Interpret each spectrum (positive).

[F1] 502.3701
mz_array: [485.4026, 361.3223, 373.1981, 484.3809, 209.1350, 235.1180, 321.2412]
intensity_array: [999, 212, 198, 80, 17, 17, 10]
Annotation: The ion is C27H52NO7+. A better scan would help confirm this. Much of the strong signal is not assigned to this ion. tR 15.3 min.

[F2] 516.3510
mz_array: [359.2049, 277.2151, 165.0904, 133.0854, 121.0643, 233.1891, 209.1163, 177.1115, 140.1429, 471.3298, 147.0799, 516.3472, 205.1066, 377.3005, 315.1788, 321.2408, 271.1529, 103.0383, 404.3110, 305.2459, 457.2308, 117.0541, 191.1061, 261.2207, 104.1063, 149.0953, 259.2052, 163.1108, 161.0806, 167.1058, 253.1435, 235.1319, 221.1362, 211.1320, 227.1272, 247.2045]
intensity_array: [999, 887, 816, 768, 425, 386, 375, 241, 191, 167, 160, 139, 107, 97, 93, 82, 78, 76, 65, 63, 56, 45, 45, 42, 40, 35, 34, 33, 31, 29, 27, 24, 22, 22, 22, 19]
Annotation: Precursor loses CH3NO to 471.3298. Tentative formulas, best first: C27H50NO8+ (94% of fragment height). Under C27H50NO8+: fragments: 471.3298 C26H47O7+, 359.2049 C18H31O7+, 321.2408 C20H33O3+, 315.1788 C16H27O6+, 305.2459 C20H33O2+, 277.2151 C18H29O2+, 271.1529 C14H23O5+, 261.2207 C18H29O+, 233.1891 C16H25O+, 209.1163 C12H17O3+, 205.1066 C9H17O5+, 191.1061 C12H15O2+, 165.0904 C10H13O2+, 147.0799 C10H11O+, 121.0643 C8H9O+, 117.0541 C5H9O3+, 103.0383 C4H7O3+. tR 15.4 min.

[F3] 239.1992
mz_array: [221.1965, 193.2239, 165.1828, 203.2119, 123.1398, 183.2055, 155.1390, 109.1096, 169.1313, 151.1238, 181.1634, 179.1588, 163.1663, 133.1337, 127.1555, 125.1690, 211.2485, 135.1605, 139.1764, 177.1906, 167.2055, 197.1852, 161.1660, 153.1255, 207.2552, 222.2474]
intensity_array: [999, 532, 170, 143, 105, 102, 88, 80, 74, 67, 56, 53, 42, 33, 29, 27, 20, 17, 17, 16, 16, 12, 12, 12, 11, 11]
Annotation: Ion formula probably C15H27O2+. Much of the strong signal is not assigned to this ion. tR 15.5 min.

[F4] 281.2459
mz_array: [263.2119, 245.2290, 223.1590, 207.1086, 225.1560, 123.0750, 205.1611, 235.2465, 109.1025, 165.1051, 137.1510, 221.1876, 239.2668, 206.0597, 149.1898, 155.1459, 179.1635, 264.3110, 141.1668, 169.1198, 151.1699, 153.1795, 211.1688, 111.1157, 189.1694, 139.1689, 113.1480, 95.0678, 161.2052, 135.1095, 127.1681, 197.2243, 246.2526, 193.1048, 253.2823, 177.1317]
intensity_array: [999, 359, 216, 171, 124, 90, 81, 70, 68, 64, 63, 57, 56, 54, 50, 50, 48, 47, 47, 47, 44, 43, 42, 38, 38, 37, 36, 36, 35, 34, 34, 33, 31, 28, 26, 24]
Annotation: The ion is C18H33O2+. A better scan would help confirm this. Much of the strong signal is not assigned to this ion. tR 15.2 min.

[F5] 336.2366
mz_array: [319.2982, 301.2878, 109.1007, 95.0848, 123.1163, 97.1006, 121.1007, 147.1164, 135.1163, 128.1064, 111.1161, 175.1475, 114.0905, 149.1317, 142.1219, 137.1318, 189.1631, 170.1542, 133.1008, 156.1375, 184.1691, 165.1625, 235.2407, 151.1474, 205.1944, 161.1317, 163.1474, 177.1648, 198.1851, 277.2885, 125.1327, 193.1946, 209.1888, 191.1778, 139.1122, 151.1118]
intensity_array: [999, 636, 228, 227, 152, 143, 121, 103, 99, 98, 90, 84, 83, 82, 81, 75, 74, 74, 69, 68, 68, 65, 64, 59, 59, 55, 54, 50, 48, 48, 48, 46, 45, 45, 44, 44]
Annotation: Small ions: 170.1542 C10H20NO+, 163.1474 C12H19+, 161.1317 C12H17+, 151.1474 C11H19+, 149.1317 C11H17+, 147.1164 C11H15+, 137.1318 C10H17+, 135.1163 C10H15+, 133.1008 C10H13+, 123.1163 C9H15+, 121.1007 C9H13+, 111.1161 C8H15+, 109.1007 C8H13+, 97.1006 C7H13+, 95.0848 C7H11+. tR 15.0 min.

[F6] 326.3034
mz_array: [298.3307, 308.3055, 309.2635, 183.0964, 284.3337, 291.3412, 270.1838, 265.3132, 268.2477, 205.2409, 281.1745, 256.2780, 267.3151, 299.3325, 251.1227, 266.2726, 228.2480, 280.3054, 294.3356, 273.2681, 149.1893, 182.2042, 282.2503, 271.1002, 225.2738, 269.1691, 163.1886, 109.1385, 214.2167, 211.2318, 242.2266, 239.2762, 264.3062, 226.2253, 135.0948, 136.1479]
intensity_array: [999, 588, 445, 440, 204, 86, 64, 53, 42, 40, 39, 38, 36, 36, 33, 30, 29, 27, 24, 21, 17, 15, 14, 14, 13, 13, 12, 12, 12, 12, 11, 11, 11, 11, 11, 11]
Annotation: Ion formula probably C20H40NO2+. Much of the strong signal is not assigned to this ion. tR 15.3 min.

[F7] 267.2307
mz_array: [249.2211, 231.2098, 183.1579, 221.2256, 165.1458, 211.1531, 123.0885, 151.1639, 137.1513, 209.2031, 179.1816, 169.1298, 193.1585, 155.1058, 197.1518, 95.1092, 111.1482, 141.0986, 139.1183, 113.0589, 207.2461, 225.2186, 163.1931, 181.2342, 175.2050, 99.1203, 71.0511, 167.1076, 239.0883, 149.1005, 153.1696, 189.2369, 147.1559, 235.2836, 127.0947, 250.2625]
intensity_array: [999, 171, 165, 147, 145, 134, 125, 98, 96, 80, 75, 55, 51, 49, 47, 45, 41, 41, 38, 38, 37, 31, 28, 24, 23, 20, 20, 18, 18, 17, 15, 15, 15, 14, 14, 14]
ann: ["C17H29O+ (loss of H2O)", "C17H27+ (loss of 2 H2O)", null, "C16H29+ (loss of CH2O2)", null, null, null, null, null, null, null, null, "C13H21O+ (loss of C4H10O)", "C9H15O2+", "C12H21O2+ (loss of C5H10)", null, null, null, null, null, null, null, null, null, null, null, null, null, null, null, null, null, null, null, null, null]
Annotation: Ion C17H31O2+, likely [M+H]+ of C17H30O2; structure open. (p = 0.78). tR 15.4 min.

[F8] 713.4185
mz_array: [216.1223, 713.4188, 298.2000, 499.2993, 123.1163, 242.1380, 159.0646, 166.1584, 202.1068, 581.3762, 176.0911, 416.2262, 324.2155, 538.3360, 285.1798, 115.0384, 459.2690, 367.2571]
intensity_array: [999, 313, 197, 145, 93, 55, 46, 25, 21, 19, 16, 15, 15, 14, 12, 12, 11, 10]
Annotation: Small ions: 123.1163 C9H15+. Tentative formulas, best first: C36H61N2O12+ (100% of fragment height). tR 15.0 min.

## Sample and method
Sample origin: Homo sapiens
Instrument: LTQ Orbitrap Velos
Preparation in this study: MPLEx chloroform/methanol extraction, lipid (organic) phase analysed by LC-MS/MS on LTQ Orbitrap Velos, HSS T3 column, positive mode.
This injection: time: 36 h; material: primary human microvascular endothelial cells; method: lipidomics, positive mode, HSS T3 column, LTQ Orbitrap Velos; treatment: icMERS-CoV infection; extract: MPLEx chloroform phase (lipids)
Study: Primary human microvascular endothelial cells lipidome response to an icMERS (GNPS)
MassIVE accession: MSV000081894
